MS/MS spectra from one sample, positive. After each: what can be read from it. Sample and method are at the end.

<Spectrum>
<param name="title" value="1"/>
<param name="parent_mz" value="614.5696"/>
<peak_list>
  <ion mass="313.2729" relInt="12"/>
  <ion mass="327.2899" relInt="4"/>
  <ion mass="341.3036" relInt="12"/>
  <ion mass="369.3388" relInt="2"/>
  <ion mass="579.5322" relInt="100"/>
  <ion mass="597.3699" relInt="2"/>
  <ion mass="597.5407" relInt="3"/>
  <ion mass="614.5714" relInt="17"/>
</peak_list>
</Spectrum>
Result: Mass differences fit H2O + NH3 to 579.5322. Ion formula C37H76NO5+; adduct and structure open. This scan alone may not settle the call. Observed at 8.5 min.

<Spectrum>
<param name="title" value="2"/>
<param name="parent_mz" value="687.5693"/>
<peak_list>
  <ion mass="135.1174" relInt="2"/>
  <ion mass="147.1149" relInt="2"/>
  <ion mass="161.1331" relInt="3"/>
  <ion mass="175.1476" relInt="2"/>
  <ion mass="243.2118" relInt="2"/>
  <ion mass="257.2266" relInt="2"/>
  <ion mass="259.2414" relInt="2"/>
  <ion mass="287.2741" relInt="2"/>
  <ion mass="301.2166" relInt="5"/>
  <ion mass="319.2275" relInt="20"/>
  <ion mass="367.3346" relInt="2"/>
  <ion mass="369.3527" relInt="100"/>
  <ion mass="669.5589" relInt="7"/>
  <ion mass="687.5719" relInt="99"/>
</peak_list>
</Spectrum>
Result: Tentative formulas, best first: C45H76NaO3+, score 0.26. Observed at 8.6 min.

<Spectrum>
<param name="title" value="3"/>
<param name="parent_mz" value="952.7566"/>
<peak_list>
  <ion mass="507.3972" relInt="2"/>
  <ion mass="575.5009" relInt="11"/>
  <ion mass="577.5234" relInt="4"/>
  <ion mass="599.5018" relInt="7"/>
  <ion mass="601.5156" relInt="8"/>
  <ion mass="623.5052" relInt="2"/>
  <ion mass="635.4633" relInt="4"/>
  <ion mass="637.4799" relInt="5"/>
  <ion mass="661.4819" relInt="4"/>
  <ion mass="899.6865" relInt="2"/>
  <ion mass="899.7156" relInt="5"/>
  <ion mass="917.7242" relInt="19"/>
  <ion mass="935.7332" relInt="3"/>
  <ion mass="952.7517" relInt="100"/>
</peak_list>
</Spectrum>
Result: Mass differences fit NH3 to 935.7332, H2O + NH3 to 917.7242. Observed at 8.5 min.

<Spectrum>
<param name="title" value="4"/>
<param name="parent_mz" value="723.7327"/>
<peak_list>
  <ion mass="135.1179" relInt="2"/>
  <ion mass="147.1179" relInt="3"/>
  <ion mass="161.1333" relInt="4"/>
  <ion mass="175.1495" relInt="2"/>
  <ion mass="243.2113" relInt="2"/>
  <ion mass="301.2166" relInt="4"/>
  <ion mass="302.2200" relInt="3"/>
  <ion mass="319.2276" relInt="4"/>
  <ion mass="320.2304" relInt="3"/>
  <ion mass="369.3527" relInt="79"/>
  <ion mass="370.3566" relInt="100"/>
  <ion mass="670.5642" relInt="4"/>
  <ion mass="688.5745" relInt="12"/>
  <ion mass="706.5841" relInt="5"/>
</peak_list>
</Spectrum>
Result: Tentative formulas, best first: C46H95N2O3+, score 0.59. Top candidate: [M+H]+ of C46H94N2O3. Observed at 8.8 min.

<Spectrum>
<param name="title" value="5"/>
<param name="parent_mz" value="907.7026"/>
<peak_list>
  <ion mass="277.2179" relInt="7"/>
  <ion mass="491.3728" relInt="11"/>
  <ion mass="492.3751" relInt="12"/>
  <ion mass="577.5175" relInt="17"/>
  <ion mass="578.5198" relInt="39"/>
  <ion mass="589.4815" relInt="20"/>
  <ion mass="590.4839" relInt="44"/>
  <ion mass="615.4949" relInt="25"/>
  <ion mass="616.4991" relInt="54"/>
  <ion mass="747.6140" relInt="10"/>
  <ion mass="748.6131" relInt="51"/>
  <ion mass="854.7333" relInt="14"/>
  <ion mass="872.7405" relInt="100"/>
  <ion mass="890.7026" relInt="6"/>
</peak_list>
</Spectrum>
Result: Ion formula C55H96NaO8+; adduct and structure open. Another ion of the same compound would help confirm this. Observed at 8.7 min.

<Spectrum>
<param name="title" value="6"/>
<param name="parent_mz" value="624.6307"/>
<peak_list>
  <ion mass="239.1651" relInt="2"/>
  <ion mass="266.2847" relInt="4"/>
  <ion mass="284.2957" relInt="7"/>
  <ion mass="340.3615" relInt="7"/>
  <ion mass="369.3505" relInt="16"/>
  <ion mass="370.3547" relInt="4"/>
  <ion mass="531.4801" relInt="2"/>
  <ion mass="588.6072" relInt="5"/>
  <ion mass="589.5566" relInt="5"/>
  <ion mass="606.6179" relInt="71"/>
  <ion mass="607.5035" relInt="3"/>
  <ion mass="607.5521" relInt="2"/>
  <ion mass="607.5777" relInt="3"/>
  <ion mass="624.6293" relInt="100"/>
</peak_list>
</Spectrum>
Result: Tentatively the lipid Cer 40:0;O2 (C40H81NO3, [M+H]+). (p = 0.60). Observed at 8.7 min.

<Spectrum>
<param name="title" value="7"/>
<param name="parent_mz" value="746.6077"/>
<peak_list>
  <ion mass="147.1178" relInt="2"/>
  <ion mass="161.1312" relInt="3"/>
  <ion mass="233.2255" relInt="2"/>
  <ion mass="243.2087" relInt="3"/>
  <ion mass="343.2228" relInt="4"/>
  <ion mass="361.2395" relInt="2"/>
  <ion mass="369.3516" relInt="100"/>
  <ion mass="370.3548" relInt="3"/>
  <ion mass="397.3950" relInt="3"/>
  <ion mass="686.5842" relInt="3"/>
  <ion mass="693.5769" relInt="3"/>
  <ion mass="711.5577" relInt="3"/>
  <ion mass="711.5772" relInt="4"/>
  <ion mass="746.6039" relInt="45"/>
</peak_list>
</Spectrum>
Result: Probably CE 22:6;O2, C49H76O4, as [M+NH4]+. (p = 0.80). Observed at 8.8 min.

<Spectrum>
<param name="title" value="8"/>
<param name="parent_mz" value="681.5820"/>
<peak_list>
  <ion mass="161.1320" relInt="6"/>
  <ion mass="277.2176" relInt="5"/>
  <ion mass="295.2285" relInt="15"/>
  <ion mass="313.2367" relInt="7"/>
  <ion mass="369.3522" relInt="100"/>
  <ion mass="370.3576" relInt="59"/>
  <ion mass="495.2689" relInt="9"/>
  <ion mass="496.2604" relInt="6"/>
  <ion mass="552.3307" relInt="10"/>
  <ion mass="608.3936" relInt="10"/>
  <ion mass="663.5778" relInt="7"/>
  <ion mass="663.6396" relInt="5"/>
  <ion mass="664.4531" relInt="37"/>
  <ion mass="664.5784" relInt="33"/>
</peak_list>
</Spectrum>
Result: Tentative composition C45H77O4+. Likely class: Steroids and steroid derivatives. (p = 0.77). Observed at 8.6 min.

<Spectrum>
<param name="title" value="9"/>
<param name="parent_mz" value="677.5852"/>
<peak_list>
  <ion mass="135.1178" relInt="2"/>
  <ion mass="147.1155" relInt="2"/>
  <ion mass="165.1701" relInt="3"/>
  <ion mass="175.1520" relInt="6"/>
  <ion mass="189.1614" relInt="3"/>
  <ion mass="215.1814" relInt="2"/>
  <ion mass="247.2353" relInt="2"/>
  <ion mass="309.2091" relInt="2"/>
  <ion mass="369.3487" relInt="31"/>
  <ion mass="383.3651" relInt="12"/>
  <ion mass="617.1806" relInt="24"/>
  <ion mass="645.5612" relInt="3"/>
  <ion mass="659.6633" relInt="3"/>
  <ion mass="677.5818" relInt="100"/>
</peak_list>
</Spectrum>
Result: Mass differences fit CH4O to 645.5612. Small ions: 135.1178 C10H15+. Observed at 8.7 min.

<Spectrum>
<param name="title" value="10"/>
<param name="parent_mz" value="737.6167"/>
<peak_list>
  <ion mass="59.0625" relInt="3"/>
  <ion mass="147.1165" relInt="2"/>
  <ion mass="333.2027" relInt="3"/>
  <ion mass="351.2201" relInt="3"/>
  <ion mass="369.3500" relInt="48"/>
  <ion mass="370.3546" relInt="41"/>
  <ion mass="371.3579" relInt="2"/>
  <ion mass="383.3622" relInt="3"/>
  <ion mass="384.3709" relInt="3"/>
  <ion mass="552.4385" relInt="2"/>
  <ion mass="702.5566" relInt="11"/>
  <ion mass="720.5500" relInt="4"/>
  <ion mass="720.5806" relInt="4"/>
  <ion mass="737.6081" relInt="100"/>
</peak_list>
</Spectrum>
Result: Tentative formulas, best first: C40H86N2O7P+, score 0.16. Observed at 8.4 min.

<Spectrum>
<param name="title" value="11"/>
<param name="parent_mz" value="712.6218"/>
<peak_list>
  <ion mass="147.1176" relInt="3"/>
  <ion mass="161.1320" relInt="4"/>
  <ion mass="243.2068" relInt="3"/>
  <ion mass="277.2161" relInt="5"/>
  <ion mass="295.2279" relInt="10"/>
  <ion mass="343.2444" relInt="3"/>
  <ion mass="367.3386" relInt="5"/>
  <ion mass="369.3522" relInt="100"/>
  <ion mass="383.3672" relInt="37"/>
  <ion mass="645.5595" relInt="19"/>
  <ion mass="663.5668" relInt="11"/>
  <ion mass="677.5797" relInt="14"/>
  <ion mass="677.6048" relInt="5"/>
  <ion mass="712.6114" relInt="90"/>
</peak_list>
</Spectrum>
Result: Tentative composition C46H82NO4+. (p = 0.65). Observed at 8.8 min.
Chance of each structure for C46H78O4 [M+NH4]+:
  CCCCCCCCC=CCCCCCCCC(=O)OC(=O)OC1CCC2(C)C(=CCC3C2CCC2(C)C(C(C)CCCC(C)C)CCC32)C1: 26%
  CCCCCC=CC=CC(CCCCCCCC(=O)OC1CCC2(C)C(=CCC3C2CCC2(C)C(C(C)CCC(C)C(C)C)CCC32)C1)OO (in silico): 4%
  not listed: 70%

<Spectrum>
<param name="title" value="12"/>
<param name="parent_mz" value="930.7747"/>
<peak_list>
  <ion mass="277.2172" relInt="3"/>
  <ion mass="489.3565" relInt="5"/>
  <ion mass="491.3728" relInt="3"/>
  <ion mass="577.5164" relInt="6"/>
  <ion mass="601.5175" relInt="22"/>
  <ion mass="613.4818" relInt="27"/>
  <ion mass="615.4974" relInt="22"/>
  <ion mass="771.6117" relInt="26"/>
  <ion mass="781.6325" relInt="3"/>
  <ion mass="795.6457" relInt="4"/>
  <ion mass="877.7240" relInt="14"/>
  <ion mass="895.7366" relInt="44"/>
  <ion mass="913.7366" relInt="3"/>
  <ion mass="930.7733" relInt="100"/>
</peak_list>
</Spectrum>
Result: Mass differences fit H2O + NH3 to 895.7366. Ion C57H104NO8+, likely [M+NH4]+ of C57H100O8; structure open. Likely class: Glycerolipids. (p = 0.94). Observed at 8.6 min.

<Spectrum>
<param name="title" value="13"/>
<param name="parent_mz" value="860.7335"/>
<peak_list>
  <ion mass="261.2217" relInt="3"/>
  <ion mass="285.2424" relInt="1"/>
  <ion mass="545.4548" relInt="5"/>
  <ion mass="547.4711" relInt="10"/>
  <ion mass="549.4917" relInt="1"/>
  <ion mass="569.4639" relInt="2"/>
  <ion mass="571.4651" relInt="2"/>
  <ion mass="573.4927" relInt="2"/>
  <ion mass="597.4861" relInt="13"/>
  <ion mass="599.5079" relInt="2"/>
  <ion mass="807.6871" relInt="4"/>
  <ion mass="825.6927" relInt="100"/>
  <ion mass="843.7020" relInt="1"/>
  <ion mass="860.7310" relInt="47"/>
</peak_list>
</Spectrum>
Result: Ion formula C53H98NO7+; adduct and structure open. Observed at 8.7 min.

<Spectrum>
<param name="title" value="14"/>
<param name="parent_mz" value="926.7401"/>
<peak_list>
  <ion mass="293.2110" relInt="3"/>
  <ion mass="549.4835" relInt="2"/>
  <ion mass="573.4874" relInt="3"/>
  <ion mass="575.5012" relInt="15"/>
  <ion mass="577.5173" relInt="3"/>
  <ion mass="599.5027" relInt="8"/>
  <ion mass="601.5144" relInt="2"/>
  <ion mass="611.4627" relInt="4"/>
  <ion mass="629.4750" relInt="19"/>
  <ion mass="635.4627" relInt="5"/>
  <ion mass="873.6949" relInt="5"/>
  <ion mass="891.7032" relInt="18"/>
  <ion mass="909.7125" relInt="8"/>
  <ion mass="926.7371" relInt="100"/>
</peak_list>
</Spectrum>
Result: Mass differences fit NH3 to 909.7125, H2O + NH3 to 891.7032. Observed at 8.4 min.

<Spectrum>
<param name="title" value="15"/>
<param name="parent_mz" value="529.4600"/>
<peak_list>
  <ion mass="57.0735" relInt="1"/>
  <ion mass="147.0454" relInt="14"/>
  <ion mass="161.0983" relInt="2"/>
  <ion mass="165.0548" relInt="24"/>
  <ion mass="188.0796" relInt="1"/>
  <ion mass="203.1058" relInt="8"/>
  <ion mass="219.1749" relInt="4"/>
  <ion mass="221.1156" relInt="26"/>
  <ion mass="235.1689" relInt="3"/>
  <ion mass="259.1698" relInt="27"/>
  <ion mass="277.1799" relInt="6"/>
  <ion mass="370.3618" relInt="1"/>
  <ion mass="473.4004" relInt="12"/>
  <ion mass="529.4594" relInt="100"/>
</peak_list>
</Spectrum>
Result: Mass differences fit C4H8 to 473.4004. Tentatively CCCCCCCCCCCCCCCCCCOC(=O)C=Cc1cc(C(C)(C)C)c(O)c(C(C)(C)C)c1 or a related isomer (C35H60O3, [M+H]+). (p = 0.68). Observed at 8.4 min.
Chance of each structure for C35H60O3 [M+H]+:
  CCCCCCCCCCCCCCCCCCOC(=O)C=Cc1cc(C(C)(C)C)c(O)c(C(C)(C)C)c1: 68%
  not listed: 32%

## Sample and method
Organism or sample type: Rattus norvegicus
Feeding state: Fed
Treatment: caloric restriction 40%
Method: reversed phase LC-QTOF
Genotype: low capacity runner
Time: 52 weeks of diet
Material: plasma
Dataset: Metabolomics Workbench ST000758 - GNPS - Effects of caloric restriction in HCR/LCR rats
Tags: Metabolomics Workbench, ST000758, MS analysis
